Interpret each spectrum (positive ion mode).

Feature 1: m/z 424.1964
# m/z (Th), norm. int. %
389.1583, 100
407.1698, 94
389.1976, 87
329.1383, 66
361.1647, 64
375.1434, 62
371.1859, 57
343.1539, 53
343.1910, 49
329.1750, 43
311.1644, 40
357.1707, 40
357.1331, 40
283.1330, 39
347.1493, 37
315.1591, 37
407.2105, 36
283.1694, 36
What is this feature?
Likely formula C21H26O8 ([M+NH4]+, ion C21H30NO8+). RT 7.2 min.
Assigned peaks: 283.1330 C18H19O3+; 283.1694 C19H23O2+; 311.1644 C20H23O3+; 315.1591 C19H23O4+; 329.1383 C19H21O5+ loss of C2H9NO3; 329.1750 C20H25O4+ loss of CH5NO4; 343.1539 C20H23O5+ loss of CH7NO3; 347.1493 C19H23O6+ loss of C2H7NO2; 357.1331 C20H21O6+ loss of CH9NO2; 361.1647 C20H25O6+ loss of CH5NO2; 375.1434 C20H23O7+ loss of CH7NO; 407.1698 C21H27O8+ loss of NH3

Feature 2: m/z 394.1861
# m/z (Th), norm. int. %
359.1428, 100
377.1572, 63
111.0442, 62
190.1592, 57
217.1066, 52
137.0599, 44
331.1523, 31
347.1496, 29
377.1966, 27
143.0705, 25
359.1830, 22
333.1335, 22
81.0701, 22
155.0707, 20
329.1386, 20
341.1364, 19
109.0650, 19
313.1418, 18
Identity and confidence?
The ion is C20H28NO7+. RT 7.2 min.
Assigned peaks: 81.0701 C6H9+; 109.0650 C7H9O+; 111.0442 C6H7O2+; 137.0599 C8H9O2+; 143.0705 C7H11O3+; 155.0707 C8H11O3+; 190.1592 C13H20N+; 217.1066 C10H17O5+; 329.1386 C19H21O5+ loss of CH7NO2; 333.1335 C18H21O6+ loss of C2H7NO; 347.1496 C19H23O6+ loss of CH5NO

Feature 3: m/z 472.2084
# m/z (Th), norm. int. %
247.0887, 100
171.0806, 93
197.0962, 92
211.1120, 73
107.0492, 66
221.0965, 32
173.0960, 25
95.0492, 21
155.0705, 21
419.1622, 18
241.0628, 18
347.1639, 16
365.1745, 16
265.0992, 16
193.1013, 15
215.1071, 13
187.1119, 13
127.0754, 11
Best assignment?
Best ion formula, uncertain: C23H35ClNO7+. RT 7.5 min.
Assigned peaks: 95.0492 C6H7O+; 107.0492 C7H7O+; 127.0754 C7H11O2+; 155.0705 C8H11O3+; 171.0806 C12H11O+; 173.0960 C12H13O+; 187.1119 C13H15O+; 193.1013 C15H13+; 197.0962 C14H13O+; 211.1120 C15H15O+; 215.1071 C14H15O2+; 221.0965 C16H13O+; 241.0628 C12H14ClO3+; 247.0887 C15H16ClO+; 265.0992 C15H18ClO2+; 419.1622 C23H28ClO5+ loss of 2 H2O + NH3

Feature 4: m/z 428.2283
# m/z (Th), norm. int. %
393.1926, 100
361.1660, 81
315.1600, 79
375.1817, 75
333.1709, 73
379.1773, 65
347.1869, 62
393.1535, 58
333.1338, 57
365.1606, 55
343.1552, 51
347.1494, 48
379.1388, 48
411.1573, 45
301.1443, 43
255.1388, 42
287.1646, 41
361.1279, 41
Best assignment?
Likely formula C21H30O8 ([M+NH4]+, ion C21H34NO8+). RT 7.0 min.
Assigned peaks: 287.1646 C18H23O3+; 301.1443 C18H21O4+; 315.1600 C19H23O4+; 333.1338 C18H21O6+ loss of C3H13NO2; 333.1709 C19H25O5+ loss of C2H9NO3; 343.1552 C20H23O5+ loss of CH11NO3; 347.1494 C19H23O6+ loss of C2H11NO2; 361.1660 C20H25O6+ loss of CH9NO2; 365.1606 C19H25O7+ loss of C2H9NO; 375.1817 C21H27O6+ loss of 2 H2O + NH3

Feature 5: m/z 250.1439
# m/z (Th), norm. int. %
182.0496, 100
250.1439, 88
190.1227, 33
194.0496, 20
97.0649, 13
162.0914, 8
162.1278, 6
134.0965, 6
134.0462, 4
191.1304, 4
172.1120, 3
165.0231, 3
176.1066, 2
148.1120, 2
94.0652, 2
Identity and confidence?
The ion is C14H20NO3+. RT 6.9 min.

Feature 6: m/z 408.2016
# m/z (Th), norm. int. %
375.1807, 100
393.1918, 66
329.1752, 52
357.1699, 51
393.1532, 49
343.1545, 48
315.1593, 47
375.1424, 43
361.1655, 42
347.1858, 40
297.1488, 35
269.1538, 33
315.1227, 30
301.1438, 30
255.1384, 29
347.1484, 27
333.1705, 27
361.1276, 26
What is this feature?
Likely metal adduct ion. RT 7.1 min.

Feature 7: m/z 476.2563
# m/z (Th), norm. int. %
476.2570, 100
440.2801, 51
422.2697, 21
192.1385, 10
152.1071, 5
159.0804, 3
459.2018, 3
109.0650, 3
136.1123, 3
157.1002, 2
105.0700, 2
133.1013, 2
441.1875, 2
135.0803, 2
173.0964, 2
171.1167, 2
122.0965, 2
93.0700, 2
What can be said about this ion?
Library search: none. No confident formula. Mass differences fit HCl to 440.2801. Small ions: 159.0804 C11H11O+, 152.1071 C9H14NO+, 136.1123 C9H14N+, 109.0650 C7H9O+. RT 7.1 min.

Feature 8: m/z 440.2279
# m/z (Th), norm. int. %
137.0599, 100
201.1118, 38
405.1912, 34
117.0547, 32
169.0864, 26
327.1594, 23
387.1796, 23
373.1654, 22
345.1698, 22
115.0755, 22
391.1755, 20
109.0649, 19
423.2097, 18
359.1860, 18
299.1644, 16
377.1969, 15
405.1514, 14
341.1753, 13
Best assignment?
Likely formula C22H30O8 ([M+NH4]+, ion C22H34NO8+). RT 7.1 min.
Assigned peaks: 109.0649 C7H9O+; 115.0755 C6H11O2+; 117.0547 C5H9O3+; 137.0599 C8H9O2+; 169.0864 C9H13O3+; 201.1118 C10H17O4+; 299.1644 C19H23O3+; 327.1594 C20H23O4+; 341.1753 C21H25O4+ loss of CH9NO4; 345.1698 C20H25O5+ loss of C2H9NO3; 359.1860 C21H27O5+ loss of CH7NO3; 373.1654 C21H25O6+ loss of CH9NO2; 377.1969 C21H29O6+ loss of CH5NO2; 387.1796 C22H27O6+ loss of 2 H2O + NH3; 391.1755 C21H27O7+ loss of CH7NO; 405.1912 C22H29O7+ loss of H2O + NH3

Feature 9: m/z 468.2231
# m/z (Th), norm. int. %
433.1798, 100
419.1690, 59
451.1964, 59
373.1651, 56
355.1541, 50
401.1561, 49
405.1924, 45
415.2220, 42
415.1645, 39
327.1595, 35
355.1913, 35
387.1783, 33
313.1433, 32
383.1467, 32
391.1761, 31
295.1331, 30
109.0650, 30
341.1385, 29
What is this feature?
Likely formula C23H30O9 ([M+NH4]+, ion C23H34NO9+). RT 7.2 min.
Assigned peaks: 109.0650 C7H9O+; 327.1595 C20H23O4+; 341.1385 C20H21O5+; 355.1541 C21H23O5+; 355.1913 C22H27O4+; 373.1651 C21H25O6+ loss of C2H9NO3; 391.1761 C21H27O7+ loss of C2H7NO2; 405.1924 C22H29O7+ loss of CH5NO2; 451.1964 C23H31O9+ loss of NH3

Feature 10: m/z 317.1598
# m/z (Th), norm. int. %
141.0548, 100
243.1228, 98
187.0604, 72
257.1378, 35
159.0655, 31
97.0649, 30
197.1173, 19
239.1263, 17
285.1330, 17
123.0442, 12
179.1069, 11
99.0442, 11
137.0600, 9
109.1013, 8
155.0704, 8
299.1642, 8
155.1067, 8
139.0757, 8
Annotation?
Likely formula C15H24O7 ([M+H]+, ion C15H25O7+). RT 7.6 min.
Assigned peaks: 97.0649 C6H9O+; 99.0442 C5H7O2+; 109.1013 C8H13+; 123.0442 C7H7O2+; 137.0600 C8H9O2+; 139.0757 C8H11O2+; 141.0548 C7H9O3+; 155.0704 C8H11O3+; 155.1067 C9H15O2+; 159.0655 C7H11O4+; 179.1069 C11H15O2+; 187.0604 C8H11O5+; 197.1173 C11H17O3+; 243.1228 C12H19O5+ loss of C3H6O2; 257.1378 C13H21O5+ loss of C2H4O2; 285.1330 C14H21O6+ loss of CH4O

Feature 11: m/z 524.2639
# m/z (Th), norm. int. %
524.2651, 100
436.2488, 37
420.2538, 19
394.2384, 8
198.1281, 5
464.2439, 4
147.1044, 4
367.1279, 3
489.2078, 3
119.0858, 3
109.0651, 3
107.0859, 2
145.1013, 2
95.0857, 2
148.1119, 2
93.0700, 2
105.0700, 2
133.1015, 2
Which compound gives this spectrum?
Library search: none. Formula candidates: C30H38NO7+ (88% of fragment height). Small ions: 148.1119 C10H14N+, 145.1013 C11H13+, 133.1015 C10H13+, 119.0858 C9H11+, 109.0651 C7H9O+, 107.0859 C8H11+, 105.0700 C8H9+, 95.0857 C7H11+, 93.0700 C7H9+. RT 7.5 min.

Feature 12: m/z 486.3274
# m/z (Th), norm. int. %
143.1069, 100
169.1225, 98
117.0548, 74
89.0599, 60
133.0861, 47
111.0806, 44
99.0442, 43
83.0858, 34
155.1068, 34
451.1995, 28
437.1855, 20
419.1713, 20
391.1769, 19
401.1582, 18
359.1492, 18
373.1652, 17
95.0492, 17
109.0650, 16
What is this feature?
Likely formula C22H44O10 ([M+NH4]+, ion C22H48NO10+). RT 7.0 min.
Assigned peaks: 83.0858 C6H11+; 89.0599 C4H9O2+; 95.0492 C6H7O+; 99.0442 C5H7O2+; 109.0650 C7H9O+; 111.0806 C7H11O+; 117.0548 C5H9O3+; 133.0861 C6H13O3+; 143.1069 C8H15O2+; 155.1068 C9H15O2+; 169.1225 C10H17O2+

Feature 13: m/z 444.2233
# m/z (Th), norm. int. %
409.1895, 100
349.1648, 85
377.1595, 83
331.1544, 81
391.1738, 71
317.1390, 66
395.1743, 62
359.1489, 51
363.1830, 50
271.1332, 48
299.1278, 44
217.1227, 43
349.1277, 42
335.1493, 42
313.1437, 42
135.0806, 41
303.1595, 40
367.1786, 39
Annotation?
Likely formula C21H30O9 ([M+NH4]+, ion C21H34NO9+). RT 7.0 min.
Assigned peaks: 135.0806 C9H11O+; 217.1227 C14H17O2+; 299.1278 C18H19O4+; 303.1595 C18H23O4+; 313.1437 C19H21O4+; 317.1390 C18H21O5+; 331.1544 C19H23O5+; 335.1493 C18H23O6+; 349.1277 C18H21O7+ loss of C3H13NO2; 349.1648 C19H25O6+ loss of C2H9NO3; 359.1489 C20H23O6+ loss of CH11NO3; 377.1595 C20H25O7+ loss of CH9NO2

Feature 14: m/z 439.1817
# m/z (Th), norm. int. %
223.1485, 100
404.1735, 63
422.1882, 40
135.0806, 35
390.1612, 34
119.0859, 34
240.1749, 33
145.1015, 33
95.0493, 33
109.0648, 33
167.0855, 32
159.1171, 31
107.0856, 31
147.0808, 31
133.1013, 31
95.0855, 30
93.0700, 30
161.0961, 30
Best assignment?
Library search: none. No confident formula. Small ions: 161.0961 C11H13O+, 159.1171 C12H15+, 145.1015 C11H13+, 135.0806 C9H11O+, 133.1013 C10H13+, 119.0859 C9H11+, 109.0648 C7H9O+, 107.0856 C8H11+, 95.0855 C7H11+, 95.0493 C6H7O+, 93.0700 C7H9+. RT 7.0 min.

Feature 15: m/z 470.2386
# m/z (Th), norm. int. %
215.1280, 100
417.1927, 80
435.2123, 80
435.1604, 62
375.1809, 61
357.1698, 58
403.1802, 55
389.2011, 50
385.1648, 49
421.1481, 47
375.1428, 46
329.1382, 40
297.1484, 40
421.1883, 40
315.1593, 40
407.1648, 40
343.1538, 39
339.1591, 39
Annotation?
Likely formula C23H32O9 ([M+NH4]+, ion C23H36NO9+). RT 7.0 min.

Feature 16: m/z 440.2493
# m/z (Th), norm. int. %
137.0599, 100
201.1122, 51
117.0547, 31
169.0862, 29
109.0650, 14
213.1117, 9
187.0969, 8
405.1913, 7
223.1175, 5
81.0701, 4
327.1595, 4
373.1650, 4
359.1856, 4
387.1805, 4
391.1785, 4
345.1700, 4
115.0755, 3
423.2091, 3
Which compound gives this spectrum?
Best ion formula, uncertain: C19H38NO10+. RT 7.2 min.
Assigned peaks: 81.0701 C6H9+; 109.0650 C7H9O+; 117.0547 C5H9O3+; 137.0599 C8H9O2+; 169.0862 C9H13O3+; 187.0969 C9H15O4+; 201.1122 C10H17O4+; 213.1117 C11H17O4+; 223.1175 C9H19O6+

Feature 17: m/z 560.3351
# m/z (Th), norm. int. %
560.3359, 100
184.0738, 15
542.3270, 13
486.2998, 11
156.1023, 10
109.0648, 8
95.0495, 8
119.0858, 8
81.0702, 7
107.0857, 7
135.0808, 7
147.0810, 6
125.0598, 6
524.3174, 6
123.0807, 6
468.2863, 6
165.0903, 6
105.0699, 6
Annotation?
A weak lead: LPC 20:4;O, C28H50NO8P, [M+H]+. The call may need more than this one scan. RT 7.3 min.
Assigned peaks: 81.0702 C6H9+; 95.0495 C6H7O+; 105.0699 C8H9+; 107.0857 C8H11+; 109.0648 C7H9O+; 119.0858 C9H11+; 123.0807 C8H11O+; 125.0598 C7H9O2+; 135.0808 C9H11O+; 147.0810 C10H11O+; 156.1023 C8H14NO2+; 165.0903 C10H13O2+; 184.0738 C5H15NO4P+; 486.2998 C25H45NO6P+ loss of C3H6O2; 560.3359 C28H51NO8P+ precursor

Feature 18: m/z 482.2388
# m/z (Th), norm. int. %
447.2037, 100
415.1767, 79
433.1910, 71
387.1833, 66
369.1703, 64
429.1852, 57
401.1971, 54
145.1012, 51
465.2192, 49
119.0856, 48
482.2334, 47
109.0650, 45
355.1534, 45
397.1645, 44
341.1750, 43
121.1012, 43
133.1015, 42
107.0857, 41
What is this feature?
Likely formula C24H32O9 ([M+NH4]+, ion C24H36NO9+). RT 7.2 min.
Assigned peaks: 107.0857 C8H11+; 109.0650 C7H9O+; 119.0856 C9H11+; 121.1012 C9H13+; 133.1015 C10H13+; 145.1012 C11H13+; 341.1750 C21H25O4+; 355.1534 C21H23O5+; 369.1703 C22H25O5+; 397.1645 C23H25O6+ loss of CH11NO3; 401.1971 C23H29O6+ loss of CH7NO3; 415.1767 C23H27O7+ loss of CH9NO2; 482.2334 C24H36NO9+ precursor

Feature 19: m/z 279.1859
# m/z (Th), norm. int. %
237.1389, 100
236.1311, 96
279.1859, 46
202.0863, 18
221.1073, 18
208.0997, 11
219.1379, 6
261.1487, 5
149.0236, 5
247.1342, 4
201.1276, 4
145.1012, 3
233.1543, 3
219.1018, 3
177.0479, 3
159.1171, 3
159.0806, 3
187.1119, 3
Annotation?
Likely formula C19H22N2 ([M+H]+, ion C19H23N2+). RT 7.5 min.
Candidates for C19H22N2 [M+H]+, with the chance of each: CCN(c1ccc(-c2cc3ccccc3[nH]2)cc1)C(C)C (in silico), p=0.10; not listed, p=0.90
Assigned peaks: 208.0997 C14H12N2+•; 221.1073 C15H13N2+ loss of C4H10; 236.1311 C16H16N2+•; 237.1389 C16H17N2+ loss of C3H6; 279.1859 C19H23N2+ precursor

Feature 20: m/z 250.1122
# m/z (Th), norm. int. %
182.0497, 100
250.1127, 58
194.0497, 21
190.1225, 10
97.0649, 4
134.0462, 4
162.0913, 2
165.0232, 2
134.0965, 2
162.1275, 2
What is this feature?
[M+H]+ of C11H15N5S, probably N-(3-methylbut-2-enyl)-2-methylsulfanyl-7H-purin-6-amine, CSc1nc(NCC=C(C)C)c2[nH]cnc2n1. Class: Imidazopyrimidines. RT 7.0 min.
Candidates for C11H15N5S [M+H]+, with the chance of each: N-(3-methylbut-2-enyl)-2-methylsulfanyl-7H-purin-6-amine, CSc1nc(NCC=C(C)C)c2[nH]cnc2n1, p=0.76; not listed, p=0.24
Assigned peaks: 182.0497 C6H8N5S+ from *Nc1nc(SC)nc2nc[nH]c12; 190.1225 C10H14N4+•; 194.0497 C7H8N5S+ from *CNc1nc(SC)nc2nc[nH]c12; 250.1127 C11H16N5S+ precursor

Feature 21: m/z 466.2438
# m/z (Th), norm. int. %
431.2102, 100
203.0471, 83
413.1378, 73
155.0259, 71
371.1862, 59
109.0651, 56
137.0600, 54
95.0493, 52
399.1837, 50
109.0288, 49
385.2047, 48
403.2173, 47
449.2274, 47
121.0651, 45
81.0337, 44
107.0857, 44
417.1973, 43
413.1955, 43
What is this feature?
Likely formula C24H32O8 ([M+NH4]+, ion C24H36NO8+). RT 7.6 min.
Assigned peaks: 81.0337 C5H5O+; 95.0493 C6H7O+; 107.0857 C8H11+; 109.0288 C6H5O2+; 109.0651 C7H9O+; 121.0651 C8H9O+; 137.0600 C8H9O2+; 371.1862 C22H27O5+ loss of C2H9NO3; 413.1955 C24H29O6+ loss of 2 H2O + NH3

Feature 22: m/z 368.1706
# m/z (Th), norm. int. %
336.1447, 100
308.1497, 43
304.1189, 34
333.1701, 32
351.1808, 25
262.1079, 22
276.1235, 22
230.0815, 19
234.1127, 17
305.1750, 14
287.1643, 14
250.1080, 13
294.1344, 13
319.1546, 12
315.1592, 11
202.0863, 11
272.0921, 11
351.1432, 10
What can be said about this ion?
Likely formula C18H25NO7 ([M+H]+, ion C18H26NO7+). RT 7.4 min.
Assigned peaks: 202.0863 C12H12NO2+; 234.1127 C13H16NO3+; 250.1080 C13H16NO4+; 262.1079 C14H16NO4+; 272.0921 C15H14NO4+ loss of C3H12O3; 276.1235 C15H18NO4+ loss of C3H8O3; 294.1344 C15H20NO5+ loss of C3H6O2; 304.1189 C16H18NO5+ loss of C2H8O2; 308.1497 C16H22NO5+ loss of C2H4O2; 336.1447 C17H22NO6+ loss of CH4O; 351.1432 C18H23O7+ loss of NH3

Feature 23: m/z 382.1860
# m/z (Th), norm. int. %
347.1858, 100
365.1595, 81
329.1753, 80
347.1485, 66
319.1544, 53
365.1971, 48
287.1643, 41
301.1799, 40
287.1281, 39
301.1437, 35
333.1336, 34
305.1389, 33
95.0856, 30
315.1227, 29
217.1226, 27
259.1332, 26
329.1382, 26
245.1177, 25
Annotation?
The ion is C19H28NO7+. RT 7.0 min.
Assigned peaks: 95.0856 C7H11+; 217.1226 C14H17O2+; 245.1177 C15H17O3+; 259.1332 C16H19O3+; 287.1281 C17H19O4+ loss of C2H9NO3; 287.1643 C18H23O3+ loss of CH5NO4; 301.1437 C18H21O4+ loss of CH7NO3; 305.1389 C17H21O5+ loss of C2H7NO2; 315.1227 C18H19O5+ loss of CH9NO2; 319.1544 C18H23O5+ loss of CH5NO2; 329.1382 C19H21O5+ loss of 2 H2O + NH3; 333.1336 C18H21O6+ loss of CH7NO; 347.1485 C19H23O6+ loss of H2O + NH3; 365.1595 C19H25O7+ loss of NH3

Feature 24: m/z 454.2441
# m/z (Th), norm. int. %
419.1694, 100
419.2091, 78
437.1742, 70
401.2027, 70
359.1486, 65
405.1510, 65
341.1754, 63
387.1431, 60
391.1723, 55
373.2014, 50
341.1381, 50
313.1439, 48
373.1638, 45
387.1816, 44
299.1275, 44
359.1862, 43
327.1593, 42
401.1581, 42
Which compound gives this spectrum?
Likely formula C23H32O8 ([M+NH4]+, ion C23H36NO8+). RT 7.0 min.

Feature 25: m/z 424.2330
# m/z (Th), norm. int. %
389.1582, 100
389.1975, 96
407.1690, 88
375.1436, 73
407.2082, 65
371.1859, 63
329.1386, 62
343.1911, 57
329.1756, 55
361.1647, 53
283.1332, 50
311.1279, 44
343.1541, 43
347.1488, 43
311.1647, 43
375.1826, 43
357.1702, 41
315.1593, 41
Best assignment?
Likely formula C22H30O7 ([M+NH4]+, ion C22H34NO7+). RT 7.3 min.
Assigned peaks: 311.1279 C19H19O4+; 311.1647 C20H23O3+; 315.1593 C19H23O4+; 329.1386 C19H21O5+ loss of C3H13NO2; 329.1756 C20H25O4+ loss of C2H9NO3; 343.1541 C20H23O5+ loss of C2H11NO2; 343.1911 C21H27O4+ loss of CH7NO3; 347.1488 C19H23O6+ loss of C3H11NO; 357.1702 C21H25O5+ loss of CH9NO2; 361.1647 C20H25O6+ loss of C2H9NO; 371.1859 C22H27O5+ loss of 2 H2O + NH3; 389.1975 C22H29O6+ loss of H2O + NH3

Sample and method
Source given for the study: Ocean Environmental Samples
MS platform: Q Exactive
Sample: method: Q Exactive
Data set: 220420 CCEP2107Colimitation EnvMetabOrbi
Keywords: Ocean
Repository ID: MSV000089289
